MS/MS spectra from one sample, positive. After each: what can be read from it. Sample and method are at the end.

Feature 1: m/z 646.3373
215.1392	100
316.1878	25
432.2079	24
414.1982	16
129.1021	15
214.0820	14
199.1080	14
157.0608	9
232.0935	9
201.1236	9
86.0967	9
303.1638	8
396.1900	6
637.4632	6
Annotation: By mass alone: 157.0608 C6H9N2O3+, 86.0967 C5H12N+. Formula: undetermined. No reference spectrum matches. Retention time: 3.0 min.

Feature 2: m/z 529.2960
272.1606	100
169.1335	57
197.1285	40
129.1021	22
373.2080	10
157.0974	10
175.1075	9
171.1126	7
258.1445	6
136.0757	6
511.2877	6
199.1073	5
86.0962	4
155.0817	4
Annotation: By mass alone: 157.0974 C7H13N2O2+, 136.0757 C8H10NO+. Formula: undetermined. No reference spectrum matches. Retention time: 2.9 min.

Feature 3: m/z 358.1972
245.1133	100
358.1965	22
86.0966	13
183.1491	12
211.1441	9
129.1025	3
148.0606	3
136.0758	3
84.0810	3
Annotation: [M+H]+ of C16H27N3O6; a weak lead is Ile-Pro-Glu, CCC(C)C(N)C(=O)N1CCCC1C(=O)NC(CCC(=O)O)C(=O)O or something close to it. Retention time: 2.3 min.
Ranked candidates for C16H27N3O6 [M+H]+: Ile-Pro-Glu, CCC(C)C(N)C(=O)N1CCCC1C(=O)NC(CCC(=O)O)C(=O)O 23%; Leu-Pro-Glu, CC(C)CC(N)C(=O)N1CCCC1C(=O)NC(CCC(=O)O)C(=O)O 17%; something else 60%
Peak assignments: 86.0966 C5H12N+; 183.1491 C10H19N2O+; 211.1441 C11H19N2O2+; 245.1133 C10H17N2O5+; 358.1965 C16H28N3O6+ (precursor)

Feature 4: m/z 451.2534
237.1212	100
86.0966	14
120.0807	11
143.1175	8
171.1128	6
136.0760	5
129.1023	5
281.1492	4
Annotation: [2M+Na]+ of C10H18N2O3, probably Dethiobiotin, CC1NC(=O)NC1CCCCCC(=O)O. Another ion of the same compound would help confirm this. Retention time: 3.8 min.
Peak assignments: 86.0966 C5H12N+; 120.0807 C8H10N+; 129.1023 C6H13N2O+; 136.0760 C8H10NO+; 143.1175 C7H15N2O+; 171.1128 C8H15N2O2+; 237.1212 C10H18N2NaO3+; 281.1492 C14H21N2O4+

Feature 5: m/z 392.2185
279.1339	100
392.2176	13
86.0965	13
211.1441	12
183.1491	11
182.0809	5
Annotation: [M+H]+ of C20H29N3O5; a weak lead is Ile-Pro-Tyr, CCC(C)C(N)C(=O)N1CCCC1C(=O)NC(Cc1ccc(O)cc1)C(=O)O or something close to it. Retention time: 3.3 min.
Ranked candidates for C20H29N3O5 [M+H]+: Ile-Pro-Tyr, CCC(C)C(N)C(=O)N1CCCC1C(=O)NC(Cc1ccc(O)cc1)C(=O)O 19%; Leu-Pro-Tyr, CC(C)CC(N)C(=O)N1CCCC1C(=O)NC(Cc1ccc(O)cc1)C(=O)O 18%; something else 63%
Peak assignments: 86.0965 C5H12N+; 182.0809 C9H12NO3+; 183.1491 C10H19N2O+; 211.1441 C11H19N2O2+; 279.1339 C14H19N2O4+; 392.2176 C20H30N3O5+ (precursor)

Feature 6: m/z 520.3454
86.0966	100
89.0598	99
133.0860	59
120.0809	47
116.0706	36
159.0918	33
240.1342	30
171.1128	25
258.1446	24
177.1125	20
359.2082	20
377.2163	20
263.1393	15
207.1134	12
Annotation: By mass alone: 171.1128 C8H15N2O2+, 159.0918 C10H11N2+, 133.0860 C6H13O3+, 120.0809 C8H10N+, 116.0706 C5H10NO2+, 89.0598 C4H9O2+, 86.0966 C5H12N+. Formula: undetermined. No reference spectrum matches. Retention time: 3.9 min.

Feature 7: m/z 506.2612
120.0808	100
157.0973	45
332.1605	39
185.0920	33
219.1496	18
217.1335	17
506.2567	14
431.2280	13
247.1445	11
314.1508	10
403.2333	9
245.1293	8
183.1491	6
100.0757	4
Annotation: Neutral losses: C2H5NO2 to 431.2280. By mass alone: 157.0973 C7H13N2O2+, 120.0808 C8H10N+. Ranked ion formulas (unconfirmed): C24H36N5O7+ 0.10. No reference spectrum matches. Retention time: 3.4 min.

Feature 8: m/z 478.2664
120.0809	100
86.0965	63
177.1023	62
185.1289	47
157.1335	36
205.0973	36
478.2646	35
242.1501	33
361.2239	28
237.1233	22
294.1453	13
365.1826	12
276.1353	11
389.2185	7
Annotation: Ion formula probably C23H36N5O6+. Retention time: 3.8 min.
Ranked candidates for C23H35N5O6 [M+H]+: CCC(C)C(N)C(=O)NCC(=O)NCC(=O)NC(Cc1ccccc1)C(=O)NC(C)C(=O)OC (in silico) 7%; CCC(C)C(NC(=O)C(C)NC(=O)C(Cc1ccccc1)NC(=O)C(C)N)C(=O)NCC(=O)O 3%; something else 90%
Peak assignments: 86.0965 C5H12N+; 120.0809 C8H10N+; 157.1335 C8H17N2O+; 177.1023 C10H13N2O+; 185.1289 C9H17N2O2+; 205.0973 C11H13N2O2+; 237.1233 C12H17N2O3+; 242.1501 C11H20N3O3+; 276.1353 C14H18N3O3+; 294.1453 C14H20N3O4+; 361.2239 C19H29N4O3+; 365.1826 C17H25N4O5+; 389.2185 C20H29N4O4+; 478.2646 C23H36N5O6+ (precursor)

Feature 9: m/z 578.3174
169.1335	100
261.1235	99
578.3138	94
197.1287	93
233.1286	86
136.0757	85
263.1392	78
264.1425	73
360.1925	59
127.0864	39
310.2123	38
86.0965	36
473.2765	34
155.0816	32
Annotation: By mass alone: 155.0816 C7H11N2O2+, 136.0757 C8H10NO+, 86.0965 C5H12N+. Formula: undetermined. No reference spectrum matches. Retention time: 3.8 min.

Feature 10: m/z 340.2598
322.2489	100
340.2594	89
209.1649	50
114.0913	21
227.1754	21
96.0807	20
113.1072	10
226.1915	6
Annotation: [M+H]+ of C18H33N3O3, probably O=C1CCCCCNC(=O)CCCCCNC(=O)CCCCCN1. Retention time: 3.3 min.
Ranked candidates for C18H33N3O3 [M+H]+: O=C1CCCCCNC(=O)CCCCCNC(=O)CCCCCN1 75%; something else 25%
Peak assignments: 96.0807 C6H10N+; 113.1072 C6H13N2+; 114.0913 C6H12NO+; 209.1649 C12H21N2O+; 226.1915 C12H24N3O+; 227.1754 C12H23N2O2+; 322.2489 C18H32N3O2+; 340.2594 C18H34N3O3+ (precursor)

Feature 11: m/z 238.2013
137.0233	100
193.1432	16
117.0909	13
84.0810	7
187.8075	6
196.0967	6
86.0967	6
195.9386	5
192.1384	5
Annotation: Neutral losses: C2H7N to 193.1432. Formula: undetermined. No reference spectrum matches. Retention time: 3.0 min.

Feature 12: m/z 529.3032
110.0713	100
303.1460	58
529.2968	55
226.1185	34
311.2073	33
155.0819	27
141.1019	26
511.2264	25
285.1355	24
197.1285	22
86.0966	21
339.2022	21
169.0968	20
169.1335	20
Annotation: By mass alone: 155.0819 C7H11N2O2+, 110.0713 C5H8N3+, 86.0966 C5H12N+. Formula: undetermined. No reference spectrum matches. Retention time: 3.0 min.

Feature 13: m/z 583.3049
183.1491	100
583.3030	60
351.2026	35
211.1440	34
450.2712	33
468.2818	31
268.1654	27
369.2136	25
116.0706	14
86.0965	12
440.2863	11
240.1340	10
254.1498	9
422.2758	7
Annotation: Likely formula C24H44N6O9 ([M+Na]+, ion C24H44N6NaO9+). Another ion of the same compound would help confirm this. Retention time: 3.6 min.
Peak assignments: 86.0965 C5H12N+; 116.0706 C5H10NO2+; 183.1491 C10H19N2O+; 211.1440 C11H19N2O2+; 240.1340 C11H18N3O3+; 254.1498 C12H20N3O3+; 268.1654 C13H22N3O3+; 583.3030 C24H44N6NaO9+ (precursor)

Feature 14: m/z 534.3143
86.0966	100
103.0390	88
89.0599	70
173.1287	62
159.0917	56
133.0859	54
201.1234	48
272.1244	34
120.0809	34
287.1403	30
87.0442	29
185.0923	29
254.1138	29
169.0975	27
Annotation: By mass alone: 173.1287 C8H17N2O2+, 159.0917 C10H11N2+, 133.0859 C6H13O3+, 120.0809 C8H10N+, 103.0390 C4H7O3+, 89.0599 C4H9O2+, 87.0442 C4H7O2+, 86.0966 C5H12N+. Ranked ion formulas (unconfirmed): C23H44N5O9+ 0.15. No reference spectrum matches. Retention time: 4.0 min.

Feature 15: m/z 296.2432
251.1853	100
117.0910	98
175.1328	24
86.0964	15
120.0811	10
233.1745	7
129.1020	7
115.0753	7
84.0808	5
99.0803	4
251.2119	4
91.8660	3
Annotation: [M+NH4]+ of C14H30O5; best candidate, uncertain: CCOCC(C)OCC(C)OCC(C)OCC(C)O. Retention time: 4.0 min.
Ranked candidates for C14H30O5 [M+NH4]+: CCOCC(C)OCC(C)OCC(C)OCC(C)O 61%; 2-[2-[2-(2-ethoxypropoxy)propoxy]propoxy]propan-1-ol, CCOC(C)COC(C)COC(C)COC(C)CO 6%; something else 33%
Peak assignments: 99.0803 C6H11O+; 115.0753 C6H11O2+; 117.0910 C6H13O2+; 233.1745 C12H25O4+; 251.1853 C12H27O5+

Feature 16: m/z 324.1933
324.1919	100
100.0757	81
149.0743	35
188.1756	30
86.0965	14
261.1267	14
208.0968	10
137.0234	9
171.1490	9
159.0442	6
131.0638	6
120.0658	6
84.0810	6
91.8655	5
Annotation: By mass alone: 120.0658 C4H10NO3+, 100.0757 C5H10NO+, 86.0965 C5H12N+, 84.0810 C5H10N+. Formula: undetermined. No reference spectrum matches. Retention time: 2.7 min.

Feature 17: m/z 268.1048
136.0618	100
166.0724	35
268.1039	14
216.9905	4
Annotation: Likely formula C10H13N5O4 ([M+H]+, ion C10H14N5O4+). Retention time: 0.5 min.
Ranked candidates for C10H13N5O4 [M+H]+: Adenosine, Nc1ncnc2c1ncn2C1OC(CO)C(O)C1O 18%; 2-(6-aminopurin-9-yl)-5-methoxyoxolane-3,4-diol, COC1OC(n2cnc3c(N)ncnc32)C(O)C1O 4%; 2-(hydroxymethyl)-5-(2-imino-1H-purin-9-yl)oxolane-3,4-diol, N=c1nc2c(c[nH]1)ncn2C1OC(CO)C(O)C1O 3%; something else 75%
Peak assignments: 136.0618 C5H6N5+; 166.0724 C6H8N5O+; 268.1039 C10H14N5O4+ (precursor)

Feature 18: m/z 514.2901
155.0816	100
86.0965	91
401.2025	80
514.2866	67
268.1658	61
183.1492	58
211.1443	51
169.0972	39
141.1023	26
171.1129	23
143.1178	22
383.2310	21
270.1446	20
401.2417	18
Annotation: By mass alone: 171.1129 C8H15N2O2+, 155.0816 C7H11N2O2+, 141.1023 C7H13N2O+, 86.0965 C5H12N+. Formula: undetermined. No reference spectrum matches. Retention time: 3.8 min.

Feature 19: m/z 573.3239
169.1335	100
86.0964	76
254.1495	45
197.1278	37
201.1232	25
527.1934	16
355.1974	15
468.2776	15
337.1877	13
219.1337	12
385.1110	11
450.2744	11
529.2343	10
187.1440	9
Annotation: By mass alone: 86.0964 C5H12N+. Formula: undetermined. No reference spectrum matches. Retention time: 3.0 min.

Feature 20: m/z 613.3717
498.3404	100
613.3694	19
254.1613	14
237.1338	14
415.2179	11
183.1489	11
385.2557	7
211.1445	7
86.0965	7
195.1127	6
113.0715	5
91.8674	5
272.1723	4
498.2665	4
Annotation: By mass alone: 113.0715 C5H9N2O+, 86.0965 C5H12N+. Formula: undetermined. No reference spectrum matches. Retention time: 3.7 min.

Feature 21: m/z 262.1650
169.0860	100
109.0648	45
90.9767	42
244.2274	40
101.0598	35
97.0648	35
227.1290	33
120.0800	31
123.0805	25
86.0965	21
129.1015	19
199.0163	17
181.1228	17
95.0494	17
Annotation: Ion formula probably C12H24NO5+. Retention time: 3.8 min.
Peak assignments: 86.0965 C5H12N+; 95.0494 C6H7O+; 97.0648 C6H9O+; 101.0598 C5H9O2+; 109.0648 C7H9O+; 120.0800 C8H10N+; 123.0805 C8H11O+; 169.0860 C9H13O3+; 181.1228 C11H17O2+

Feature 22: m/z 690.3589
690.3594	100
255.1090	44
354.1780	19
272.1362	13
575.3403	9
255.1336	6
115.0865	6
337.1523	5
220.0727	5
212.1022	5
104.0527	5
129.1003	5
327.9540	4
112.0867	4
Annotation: By mass alone: 115.0865 C5H11N2O+, 112.0867 C5H10N3+. Formula: undetermined. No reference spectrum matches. Retention time: 2.9 min.

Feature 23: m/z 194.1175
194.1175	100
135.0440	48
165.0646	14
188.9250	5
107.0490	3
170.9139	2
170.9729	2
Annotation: Composition C11H16NO2+; not identified further. A better scan would help confirm this. Retention time: 0.8 min.
Peak assignments: 107.0490 C7H7O+; 135.0440 C8H7O2+; 194.1175 C11H16NO2+ (precursor)

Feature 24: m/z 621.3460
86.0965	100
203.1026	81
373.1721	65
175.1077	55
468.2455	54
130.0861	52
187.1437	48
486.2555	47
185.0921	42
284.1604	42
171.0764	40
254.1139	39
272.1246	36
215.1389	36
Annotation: Ion formula probably C26H49N6O11+. Retention time: 3.3 min.
Peak assignments: 86.0965 C5H12N+; 130.0861 C6H12NO2+; 171.0764 C7H11N2O3+; 175.1077 C7H15N2O3+; 185.0921 C8H13N2O3+; 187.1437 C9H19N2O2+; 203.1026 C8H15N2O4+; 215.1389 C10H19N2O3+; 254.1139 C11H16N3O4+; 272.1246 C11H18N3O5+; 284.1604 C13H22N3O4+; 468.2455 C20H38NO11+; 486.2555 C21H36N5O8+

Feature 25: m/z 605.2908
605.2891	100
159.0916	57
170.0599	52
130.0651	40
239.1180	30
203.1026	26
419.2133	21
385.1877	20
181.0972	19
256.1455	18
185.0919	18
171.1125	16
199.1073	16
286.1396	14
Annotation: By mass alone: 159.0916 C10H11N2+, 130.0651 C9H8N+. Ranked ion formulas (unconfirmed): C28H41N6O9+ 0.08. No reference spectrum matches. Retention time: 3.6 min.

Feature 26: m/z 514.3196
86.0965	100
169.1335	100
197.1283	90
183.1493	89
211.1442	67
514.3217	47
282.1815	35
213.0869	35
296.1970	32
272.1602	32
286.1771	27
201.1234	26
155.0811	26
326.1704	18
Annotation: By mass alone: 86.0965 C5H12N+. Formula: undetermined. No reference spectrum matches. Retention time: 3.7 min.

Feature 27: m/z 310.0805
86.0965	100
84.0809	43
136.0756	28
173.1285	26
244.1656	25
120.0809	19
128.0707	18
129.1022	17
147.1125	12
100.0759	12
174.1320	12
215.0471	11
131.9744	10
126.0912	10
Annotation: By mass alone: 173.1285 C8H17N2O2+, 147.1125 C6H15N2O2+, 129.1022 C6H13N2O+, 128.0707 C6H10NO2+, 120.0809 C8H10N+, 100.0759 C5H10NO+, 86.0965 C5H12N+, 84.0809 C5H10N+. Formula: undetermined. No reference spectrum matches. Retention time: 3.1 min.

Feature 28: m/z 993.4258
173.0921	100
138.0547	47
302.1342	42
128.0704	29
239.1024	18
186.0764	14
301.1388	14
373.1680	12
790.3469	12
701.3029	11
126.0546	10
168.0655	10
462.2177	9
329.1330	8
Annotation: [M+H]+ of C40H64N8O21; a weak lead is CC(=O)NC1C(OC2C3COC(O3)C(NC(C)=O)C2OC(C)C(=O)NC(C)C(=O)NC(CCC(=O)NC(CCCC(N)C(=O)O)C(=O)NC(C)C(=O)NC(C)C(=O)O)C(=O)O)OC(CO)C(O)C1O or something close to it. Retention time: 2.7 min.
Ranked candidates for C40H64N8O21 [M+H]+: CC(=O)NC1C(OC2C3COC(O3)C(NC(C)=O)C2OC(C)C(=O)NC(C)C(=O)NC(CCC(=O)NC(CCCC(N)C(=O)O)C(=O)NC(C)C(=O)NC(C)C(=O)O)C(=O)O)OC(CO)C(O)C1O 19%; something else 81%
Peak assignments: 126.0546 C6H8NO2+; 128.0704 C6H10NO2+; 138.0547 C7H8NO2+; 168.0655 C8H10NO3+; 173.0921 C7H13N2O3+; 186.0764 C8H12NO4+; 239.1024 C11H15N2O4+; 301.1388 C13H21N2O6+; 302.1342 C12H20N3O6+; 373.1680 C10H25N6O9+; 790.3469 C32H52N7O16+

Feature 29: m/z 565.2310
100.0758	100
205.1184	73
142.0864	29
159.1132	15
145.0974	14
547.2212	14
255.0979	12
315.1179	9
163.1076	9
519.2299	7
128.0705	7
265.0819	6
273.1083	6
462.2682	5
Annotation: Neutral losses: H2O to 547.2212. By mass alone: 163.1076 C6H15N2O3+, 159.1132 C7H15N2O2+, 145.0974 C6H13N2O2+, 142.0864 C7H12NO2+, 100.0758 C5H10NO+. Ranked ion formulas (unconfirmed): C32H34N2NaO6+ 0.20. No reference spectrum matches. Retention time: 3.5 min.

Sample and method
Organism or sample type: Escherichia coli
Mass spectrometer: Q Exactive
Preparation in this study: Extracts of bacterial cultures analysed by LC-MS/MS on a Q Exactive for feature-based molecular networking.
Run details: strain: Nissle
Dataset: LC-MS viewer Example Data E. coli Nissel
